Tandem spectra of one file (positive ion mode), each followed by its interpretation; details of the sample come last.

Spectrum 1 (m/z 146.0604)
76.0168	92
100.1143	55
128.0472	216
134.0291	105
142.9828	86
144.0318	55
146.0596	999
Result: Ion formula probably C9H8NO+. This scan alone may not settle the call. Eluted at 58 s.

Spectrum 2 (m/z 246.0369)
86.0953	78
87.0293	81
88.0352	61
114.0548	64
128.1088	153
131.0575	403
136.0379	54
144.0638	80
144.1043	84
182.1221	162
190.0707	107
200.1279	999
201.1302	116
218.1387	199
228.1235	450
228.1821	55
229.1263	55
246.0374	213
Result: Ion formula probably C10H9NNaO5+. Another ion of the same compound would help confirm this. Much of the strong signal is not assigned to this ion. Eluted at 34 s.

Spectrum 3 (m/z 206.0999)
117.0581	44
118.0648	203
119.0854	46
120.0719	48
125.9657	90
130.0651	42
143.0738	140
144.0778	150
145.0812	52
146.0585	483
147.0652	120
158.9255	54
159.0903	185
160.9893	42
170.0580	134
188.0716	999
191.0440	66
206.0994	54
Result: By mass alone: 118.0648 C8H8N+. No formula scored well. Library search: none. Eluted at 87 s.

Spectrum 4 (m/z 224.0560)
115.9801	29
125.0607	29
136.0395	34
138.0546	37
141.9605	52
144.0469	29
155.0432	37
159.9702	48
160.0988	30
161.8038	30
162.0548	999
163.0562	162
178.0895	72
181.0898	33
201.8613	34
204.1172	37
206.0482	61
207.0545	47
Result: Likely formula C10H9NO5 ([M+H]+, ion C10H10NO5+). This scan alone may not settle the call. Estimated probability 0.90. Eluted at 33 s.
Peak formulas, by exact mass: 162.0548: C9H8NO2+ (loss of CH2O3)
Candidates for C10H9NO5 [M+H]+, with the chance of each: 2,3-dihydro-3,5-dihydroxy-2-oxo-3-indoleacetic acid, O=C(O)CC1(O)C(=O)Nc2ccc(O)cc21 (32%); 3-(2-carboxyethanimidoyl)-2-hydroxybenzoic acid, N=C(CC(=O)O)c1cccc(C(=O)O)c1O (3%); none of these (65%)

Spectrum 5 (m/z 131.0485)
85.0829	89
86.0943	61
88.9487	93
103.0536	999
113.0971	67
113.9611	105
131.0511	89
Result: Mass differences fit CO to 103.0536. By mass alone: 103.0536 C8H7+. No formula scored well. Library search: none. Eluted at 44 s.

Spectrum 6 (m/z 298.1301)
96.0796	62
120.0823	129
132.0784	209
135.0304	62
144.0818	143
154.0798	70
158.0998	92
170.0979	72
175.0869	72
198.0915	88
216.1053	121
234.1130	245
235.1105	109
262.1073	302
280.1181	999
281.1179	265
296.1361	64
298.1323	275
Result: Mass differences fit H2O to 280.1181, 2 H2O to 262.1073, CH2O2 + H2O to 234.1130. No formula scored well. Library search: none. Eluted at 43 s.

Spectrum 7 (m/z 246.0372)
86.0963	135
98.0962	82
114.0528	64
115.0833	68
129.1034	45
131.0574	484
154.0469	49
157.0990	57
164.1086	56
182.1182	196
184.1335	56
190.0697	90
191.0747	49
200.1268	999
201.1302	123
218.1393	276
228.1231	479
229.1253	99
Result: No formula scored well. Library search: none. Eluted at 33 s.

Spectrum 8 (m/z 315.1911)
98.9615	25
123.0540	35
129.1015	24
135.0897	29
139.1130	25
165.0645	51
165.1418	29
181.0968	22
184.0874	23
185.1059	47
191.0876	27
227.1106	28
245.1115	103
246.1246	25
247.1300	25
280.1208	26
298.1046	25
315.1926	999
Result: By mass alone: 129.1015 C6H13N2O+. No formula scored well. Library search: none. Eluted at 37 s.

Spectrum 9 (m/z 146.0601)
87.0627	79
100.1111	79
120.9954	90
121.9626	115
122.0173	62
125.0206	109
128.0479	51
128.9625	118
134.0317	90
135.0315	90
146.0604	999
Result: Ion formula probably C9H8NO+. Eluted at 56 s.

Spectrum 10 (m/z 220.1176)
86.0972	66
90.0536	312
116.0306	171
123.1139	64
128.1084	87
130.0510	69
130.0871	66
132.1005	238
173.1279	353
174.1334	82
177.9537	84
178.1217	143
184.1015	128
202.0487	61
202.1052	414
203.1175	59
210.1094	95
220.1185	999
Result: Likely formula C9H17NO5 ([M+H]+, ion C9H18NO5+). Eluted at 52 s.

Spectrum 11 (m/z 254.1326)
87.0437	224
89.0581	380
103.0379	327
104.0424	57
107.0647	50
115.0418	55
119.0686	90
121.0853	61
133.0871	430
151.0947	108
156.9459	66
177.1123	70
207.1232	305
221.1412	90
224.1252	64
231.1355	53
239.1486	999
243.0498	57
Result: By mass alone: 121.0853 C5H13O3+, 87.0437 C4H7O2+. No formula scored well. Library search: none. Eluted at 109 s.

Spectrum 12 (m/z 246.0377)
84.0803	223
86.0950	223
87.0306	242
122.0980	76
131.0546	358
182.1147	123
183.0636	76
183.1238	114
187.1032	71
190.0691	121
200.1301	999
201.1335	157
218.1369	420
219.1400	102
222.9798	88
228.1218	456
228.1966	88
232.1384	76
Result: No formula scored well. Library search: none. Eluted at 37 s.

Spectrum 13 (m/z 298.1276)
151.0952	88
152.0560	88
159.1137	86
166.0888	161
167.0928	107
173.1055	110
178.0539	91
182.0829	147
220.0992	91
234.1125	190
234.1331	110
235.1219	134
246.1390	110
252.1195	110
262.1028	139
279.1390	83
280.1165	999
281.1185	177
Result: Composition C14H20NO6+; not identified further. This scan alone may not settle the call. Estimated probability 0.92. Eluted at 42 s.
Peak formulas, by exact mass: 280.1165: C14H18NO5+ (loss of H2O); 234.1125: C13H16NO3+ (loss of CH2O2 + H2O); 167.0928: C9H13NO2+•; 152.0560: C4H10NO5+; 151.0952: C6H15O4+
Candidates for C14H19NO6 [M+H]+, with the chance of each: COc1ccc(C=NC2C(O)OC(CO)C(O)C2O)cc1 (12%); none of these (88%)

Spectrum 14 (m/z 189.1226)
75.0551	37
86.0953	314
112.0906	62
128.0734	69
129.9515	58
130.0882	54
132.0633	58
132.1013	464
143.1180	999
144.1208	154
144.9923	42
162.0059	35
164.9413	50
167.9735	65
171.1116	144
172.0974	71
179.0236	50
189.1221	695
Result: Tentatively Gly-Leu, CC(C)CC(NC(=O)CN)C(=O)O or a related isomer (C8H16N2O3, [M+H]+). This scan alone may not settle the call. Estimated probability 0.54. Eluted at 54 s.
Peak formulas, by exact mass: 189.1221: C8H17N2O3+ (precursor); 171.1116: C8H15N2O2+ (loss of H2O); 143.1180: C7H15N2O+ (loss of CH2O2); 132.1013: C6H14NO2+ (loss of C2H3NO); 86.0953: C5H12N+
Candidates for C8H16N2O3 [M+H]+, with the chance of each: Gly-Leu, CC(C)CC(NC(=O)CN)C(=O)O (54%); none of these (46%)

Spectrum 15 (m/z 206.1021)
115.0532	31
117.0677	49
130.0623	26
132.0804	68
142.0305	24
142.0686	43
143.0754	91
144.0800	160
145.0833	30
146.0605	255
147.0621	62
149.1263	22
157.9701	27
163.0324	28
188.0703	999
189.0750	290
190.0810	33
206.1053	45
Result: No formula scored well. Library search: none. Eluted at 88 s.

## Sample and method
Source: Homo sapiens
Instrument: maXis impact HD
Preparation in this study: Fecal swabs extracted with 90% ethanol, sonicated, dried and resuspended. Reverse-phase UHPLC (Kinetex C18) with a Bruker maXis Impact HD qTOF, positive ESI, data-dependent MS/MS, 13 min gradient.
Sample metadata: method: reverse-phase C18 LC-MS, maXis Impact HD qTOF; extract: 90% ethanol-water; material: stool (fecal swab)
Title: American Gut Phase 1 - Metabolomics
Repository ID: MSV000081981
